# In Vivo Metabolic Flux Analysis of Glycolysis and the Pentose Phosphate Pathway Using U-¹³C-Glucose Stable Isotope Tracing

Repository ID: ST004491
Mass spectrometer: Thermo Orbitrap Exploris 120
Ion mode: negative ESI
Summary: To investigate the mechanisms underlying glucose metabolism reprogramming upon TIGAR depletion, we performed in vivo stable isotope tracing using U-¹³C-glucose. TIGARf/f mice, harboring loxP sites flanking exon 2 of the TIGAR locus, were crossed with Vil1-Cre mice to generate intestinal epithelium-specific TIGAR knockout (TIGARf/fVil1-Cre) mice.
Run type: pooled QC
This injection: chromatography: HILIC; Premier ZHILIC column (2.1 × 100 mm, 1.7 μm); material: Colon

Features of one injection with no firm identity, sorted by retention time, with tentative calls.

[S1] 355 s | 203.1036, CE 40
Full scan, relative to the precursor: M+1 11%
{"msms": {"59.014": [209, "C2H3O2-"], "74.025": [127, "C2H4NO2-"], "97.973": 59, "128.072": [65, "C6H10NO2- (loss of C2H5NO2)"], "130.088": [67, "C6H12NO2- (loss of C2H3NO2)"], "143.150": 58, "145.098": [176, "C6H13N2O2- (loss of C2H2O2)"], "157.099": [63, "C7H13N2O2- (loss of CH2O2)"], "159.114": [510, "C7H15N2O2- (loss of CO2)"], "185.094": [203, "C8H13N2O3- (loss of H2O)"], "201.072": 1000, "203.105": [641, "C8H15N2O4- precursor"]}}
Call: The ion is C8H15N2O4-. Class: Carboxylic acids and derivatives.

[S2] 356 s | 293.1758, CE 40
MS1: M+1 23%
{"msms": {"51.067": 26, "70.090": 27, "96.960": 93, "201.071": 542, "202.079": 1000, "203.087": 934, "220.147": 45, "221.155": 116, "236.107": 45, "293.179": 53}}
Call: Ion formula probably C17H25O4-. Much of the strong signal is not assigned to this ion.

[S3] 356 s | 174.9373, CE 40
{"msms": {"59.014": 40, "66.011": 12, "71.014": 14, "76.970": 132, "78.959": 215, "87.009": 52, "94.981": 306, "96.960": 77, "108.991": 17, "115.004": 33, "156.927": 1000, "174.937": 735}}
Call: Reads as inorganic or metal-containing ion.

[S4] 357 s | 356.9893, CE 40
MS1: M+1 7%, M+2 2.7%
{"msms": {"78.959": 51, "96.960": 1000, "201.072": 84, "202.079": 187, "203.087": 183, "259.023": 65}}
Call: The ion is C8H11N2O10P2-. This ion alone may not settle the call.

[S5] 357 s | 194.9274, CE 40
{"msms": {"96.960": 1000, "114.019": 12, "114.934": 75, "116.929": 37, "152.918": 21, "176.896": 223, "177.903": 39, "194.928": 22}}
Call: Reads as inorganic or metal-containing ion.

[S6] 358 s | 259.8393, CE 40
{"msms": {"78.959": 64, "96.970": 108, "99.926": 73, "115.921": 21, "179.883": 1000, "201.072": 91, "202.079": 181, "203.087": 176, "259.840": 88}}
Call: Reads as inorganic or metal-containing ion.

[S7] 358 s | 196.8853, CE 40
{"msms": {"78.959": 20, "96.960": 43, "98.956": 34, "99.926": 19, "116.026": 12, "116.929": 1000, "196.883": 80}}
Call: Reads as inorganic or metal-containing ion.

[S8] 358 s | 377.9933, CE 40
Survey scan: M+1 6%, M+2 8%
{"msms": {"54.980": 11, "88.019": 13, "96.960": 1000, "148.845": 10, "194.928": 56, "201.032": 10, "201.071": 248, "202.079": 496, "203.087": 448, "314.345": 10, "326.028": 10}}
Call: Reads as copper adduct ion (CuC14H16O6Cl-).

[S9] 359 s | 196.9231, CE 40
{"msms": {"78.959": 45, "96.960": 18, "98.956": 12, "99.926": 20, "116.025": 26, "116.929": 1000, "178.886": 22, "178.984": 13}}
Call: Reads as inorganic or metal-containing ion. The spectrum may be mixed.

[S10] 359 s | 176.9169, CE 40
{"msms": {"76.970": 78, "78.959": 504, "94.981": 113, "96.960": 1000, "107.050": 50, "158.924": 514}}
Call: Reads as inorganic or metal-containing ion. The spectrum may be mixed.

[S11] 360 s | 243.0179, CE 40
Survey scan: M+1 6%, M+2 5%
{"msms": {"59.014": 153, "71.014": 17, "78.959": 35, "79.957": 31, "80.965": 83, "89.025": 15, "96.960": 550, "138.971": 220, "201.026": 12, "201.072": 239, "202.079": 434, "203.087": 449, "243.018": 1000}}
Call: Ion C6H11O8S-, likely [M-H]- of C6H12O8S; structure open.

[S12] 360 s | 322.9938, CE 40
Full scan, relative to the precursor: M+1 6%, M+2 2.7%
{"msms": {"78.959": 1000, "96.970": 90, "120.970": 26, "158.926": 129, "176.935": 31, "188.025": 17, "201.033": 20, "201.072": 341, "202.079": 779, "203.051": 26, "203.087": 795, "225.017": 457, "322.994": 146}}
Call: Ion C6H13O11P2-, likely [M-H]- of C6H14O11P2; structure open. Much of the strong signal is not assigned to this ion.

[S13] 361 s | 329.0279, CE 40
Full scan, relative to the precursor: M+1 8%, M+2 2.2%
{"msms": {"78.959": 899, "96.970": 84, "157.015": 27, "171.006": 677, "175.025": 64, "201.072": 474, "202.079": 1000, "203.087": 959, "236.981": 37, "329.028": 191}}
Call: Ion C9H14O11P-, likely [M-H]- of C9H15O11P; structure open. Much of the strong signal is not assigned to this ion.

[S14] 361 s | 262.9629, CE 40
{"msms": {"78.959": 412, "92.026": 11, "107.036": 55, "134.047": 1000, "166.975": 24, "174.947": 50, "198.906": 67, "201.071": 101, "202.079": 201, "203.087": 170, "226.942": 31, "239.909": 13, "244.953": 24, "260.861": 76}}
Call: No formula scored well. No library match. The spectrum may be mixed.

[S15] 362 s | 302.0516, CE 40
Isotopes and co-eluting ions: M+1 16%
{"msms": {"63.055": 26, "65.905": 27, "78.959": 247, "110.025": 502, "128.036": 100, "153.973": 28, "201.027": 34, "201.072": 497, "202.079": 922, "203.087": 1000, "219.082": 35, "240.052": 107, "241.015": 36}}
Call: Small ions: 128.036 C5H6NO3-, 110.025 C5H4NO2-. No formula scored well. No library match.

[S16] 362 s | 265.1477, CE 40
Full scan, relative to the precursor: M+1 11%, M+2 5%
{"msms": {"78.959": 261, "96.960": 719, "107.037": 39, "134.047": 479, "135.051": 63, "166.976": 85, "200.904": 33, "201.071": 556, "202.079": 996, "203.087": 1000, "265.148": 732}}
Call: The ion is C12H25O4S-. This scan alone may not settle the call. Much of the strong signal is not assigned to this ion.

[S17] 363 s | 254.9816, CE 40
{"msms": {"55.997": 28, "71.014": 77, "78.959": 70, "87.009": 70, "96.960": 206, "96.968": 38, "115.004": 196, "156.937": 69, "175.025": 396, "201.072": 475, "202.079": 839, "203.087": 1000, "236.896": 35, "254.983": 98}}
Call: Ion formula probably C6H7O9S-. The call may need more than this one scan. Much of the strong signal is not assigned to this ion. The spectrum may be mixed.

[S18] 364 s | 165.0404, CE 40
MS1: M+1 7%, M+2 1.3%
{"msms": {"57.035": 32, "59.014": [196, "C2H3O2- acetate or sugar cross-ring ion"], "71.014": [48, "C3H3O2- (loss of C2H6O4)"], "72.993": 27, "75.009": [1000, "C2H3O3- (loss of C3H6O3)"], "85.029": 20, "87.009": [41, "C3H3O3- (loss of C2H6O3)"], "89.025": 32, "99.009": [100, "C4H3O3- (loss of CH6O3)"], "101.025": 15, "129.020": [104, "C5H5O4- (loss of 2 H2O)"], "147.030": [59, "C5H7O5- (loss of H2O)"], "165.041": [598, "C5H9O6- precursor"]}}
Call: Likely Xylonic acid, O=C(O)C(O)C(O)C(O)CO (C5H10O6, [M-H]-). Class: Organooxygen compounds.
Candidates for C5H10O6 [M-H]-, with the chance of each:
  0.78 Xylonic acid, O=C(O)C(O)C(O)C(O)CO
  0.22 not listed

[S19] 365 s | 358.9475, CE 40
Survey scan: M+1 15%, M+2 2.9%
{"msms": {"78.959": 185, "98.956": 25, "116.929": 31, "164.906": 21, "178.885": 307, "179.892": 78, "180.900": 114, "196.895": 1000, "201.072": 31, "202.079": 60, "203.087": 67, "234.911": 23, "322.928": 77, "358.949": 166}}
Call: Reads as inorganic or metal-containing ion.

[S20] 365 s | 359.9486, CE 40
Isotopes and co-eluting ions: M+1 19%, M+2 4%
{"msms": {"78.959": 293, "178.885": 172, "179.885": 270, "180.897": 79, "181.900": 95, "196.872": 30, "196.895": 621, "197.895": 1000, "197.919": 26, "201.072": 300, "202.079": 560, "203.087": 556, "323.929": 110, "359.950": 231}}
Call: Reads as inorganic or metal-containing ion.

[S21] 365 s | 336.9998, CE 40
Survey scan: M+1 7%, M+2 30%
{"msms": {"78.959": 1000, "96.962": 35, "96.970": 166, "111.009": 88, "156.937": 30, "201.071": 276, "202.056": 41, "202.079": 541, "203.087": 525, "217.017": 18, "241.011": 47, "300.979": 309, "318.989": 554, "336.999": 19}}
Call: Neutral losses: H2O to 318.989, 2 H2O to 300.979. Small ions: 111.009 C5H3O3-. No formula scored well. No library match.

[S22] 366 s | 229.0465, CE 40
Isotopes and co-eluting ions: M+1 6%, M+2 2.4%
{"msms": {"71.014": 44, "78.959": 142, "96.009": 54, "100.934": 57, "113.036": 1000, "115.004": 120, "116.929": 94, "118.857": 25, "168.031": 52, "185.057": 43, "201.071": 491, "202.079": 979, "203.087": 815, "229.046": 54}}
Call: Ion C8H9N2O6-, likely [M-H]- of C8H10N2O6; structure open. Much of the strong signal is not assigned to this ion.

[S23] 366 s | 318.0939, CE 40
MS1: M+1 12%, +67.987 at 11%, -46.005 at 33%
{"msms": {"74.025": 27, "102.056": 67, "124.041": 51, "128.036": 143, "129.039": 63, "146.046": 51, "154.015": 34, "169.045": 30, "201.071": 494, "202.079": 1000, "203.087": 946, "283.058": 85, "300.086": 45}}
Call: Small ions: 128.036 C5H6NO3-, 124.041 C6H6NO2-, 102.056 C4H8NO2-. No formula scored well. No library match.

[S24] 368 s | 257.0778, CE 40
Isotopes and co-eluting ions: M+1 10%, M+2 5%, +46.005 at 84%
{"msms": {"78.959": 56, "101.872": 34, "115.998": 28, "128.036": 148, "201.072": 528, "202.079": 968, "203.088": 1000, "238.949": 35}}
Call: Ion formula probably C10H13N2O6-. Much of the strong signal is not assigned to this ion.

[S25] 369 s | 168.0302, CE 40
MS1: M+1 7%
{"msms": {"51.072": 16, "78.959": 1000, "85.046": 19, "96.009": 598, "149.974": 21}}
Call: Ion formula probably C7H6NO4-. Much of the strong signal is not assigned to this ion.

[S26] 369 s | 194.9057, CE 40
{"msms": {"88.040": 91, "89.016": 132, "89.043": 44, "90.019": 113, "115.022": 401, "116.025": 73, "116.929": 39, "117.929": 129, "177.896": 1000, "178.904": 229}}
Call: Reads as inorganic or metal-containing ion. This scan alone may not settle the call.

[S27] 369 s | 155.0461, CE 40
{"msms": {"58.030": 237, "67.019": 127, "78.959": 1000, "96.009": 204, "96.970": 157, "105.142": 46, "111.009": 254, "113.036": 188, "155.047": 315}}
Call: Ion formula probably C6H7N2O3-. The spectrum may be mixed.

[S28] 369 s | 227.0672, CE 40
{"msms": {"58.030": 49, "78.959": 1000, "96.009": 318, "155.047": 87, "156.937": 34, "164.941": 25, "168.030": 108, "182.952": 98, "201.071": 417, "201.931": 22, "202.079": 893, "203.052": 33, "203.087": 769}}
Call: Ion formula probably C9H11N2O5-. The call may need more than this one scan. Much of the strong signal is not assigned to this ion. The spectrum may be mixed.

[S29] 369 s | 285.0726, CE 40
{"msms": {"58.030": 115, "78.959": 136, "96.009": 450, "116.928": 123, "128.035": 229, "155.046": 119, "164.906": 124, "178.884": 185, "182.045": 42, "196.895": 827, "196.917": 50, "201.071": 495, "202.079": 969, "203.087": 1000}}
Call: Small ions: 155.046 C6H7N2O3-, 128.035 C5H6NO3-, 96.009 C4H2NO2-, 58.030 C2H4NO-. No formula scored well. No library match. The spectrum may be mixed.
